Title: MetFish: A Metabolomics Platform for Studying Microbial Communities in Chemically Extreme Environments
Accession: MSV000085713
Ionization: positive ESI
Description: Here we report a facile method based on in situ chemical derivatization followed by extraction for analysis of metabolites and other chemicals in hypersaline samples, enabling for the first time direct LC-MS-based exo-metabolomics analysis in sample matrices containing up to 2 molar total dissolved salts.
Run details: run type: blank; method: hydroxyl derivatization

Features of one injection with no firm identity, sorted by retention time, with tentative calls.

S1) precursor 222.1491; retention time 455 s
73.066   97 = C4H9O+ (C9H11NO lost); 121.089   17; 122.097   13 = C8H12N+ (C5H8O2 lost); 123.081   25 = C8H11O+ (C5H9NO lost); 131.107   32 = C7H15O2+ (C6H5N lost); 149.024   53; 149.120   21 = C10H15N+•; 192.103   21 = C11H14NO2+ (C2H6 lost); 193.110   199 = C11H15NO2+•; 194.028   190; 194.118   136 = C11H16NO2+ (C2H4 lost); 204.065   13; 207.126   25 = C12H17NO2+•; 222.149   1000 = C13H20NO2+ precursor
-> Best ion formula, uncertain: C13H20NO2+. This spectrum alone may not be enough to confirm it. Confidence 0.63.

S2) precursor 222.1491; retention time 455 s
59.050   16 = C3H7O+ (C10H13NO lost); 73.066   98 = C4H9O+ (C9H11NO lost); 121.089   20; 123.081   23 = C8H11O+ (C5H9NO lost); 131.107   36 = C7H15O2+ (C6H5N lost); 149.024   68; 149.120   22 = C10H15N+•; 192.103   21 = C11H14NO2+ (C2H6 lost); 193.110   197 = C11H15NO2+•; 194.028   200; 194.118   122 = C11H16NO2+ (C2H4 lost); 195.031   17; 207.126   20; 222.150   1000 = C13H20NO2+ precursor
-> Best ion formula, uncertain: C13H20NO2+. This spectrum alone may not be enough to confirm it. Confidence 0.79.

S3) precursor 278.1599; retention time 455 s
57.034   84 = C3H5O+; 69.071   123 = C5H9+; 95.086   65 = C7H11+ (C5H13NO6 lost); 97.066   948 = C6H9O+ (C6H15NO5 lost); 101.060   145 = C5H9O2+ (C7H15NO4 lost); 109.065   134 = C7H9O+ (C5H15NO5 lost); 111.045   69 = C6H7O2+ (C6H17NO4 lost); 113.060   131 = C6H9O2+ (C6H15NO4 lost); 115.076   1000 = C6H11O2+ (C6H13NO4 lost); 123.081   132 = C8H11O+ (C4H13NO5 lost); 125.060   216 = C7H9O2+ (C5H15NO4 lost); 149.024   278 = C8H5O3+ (C4H19NO3 lost); 165.092   111 = C10H13O2+ (C2H11NO4 lost); 169.087   140 = C9H13O3+ (C3H11NO3 lost)
-> Ion C12H24NO6+, likely [M+NH4]+ of C12H20O6; structure open. Confidence 0.90.
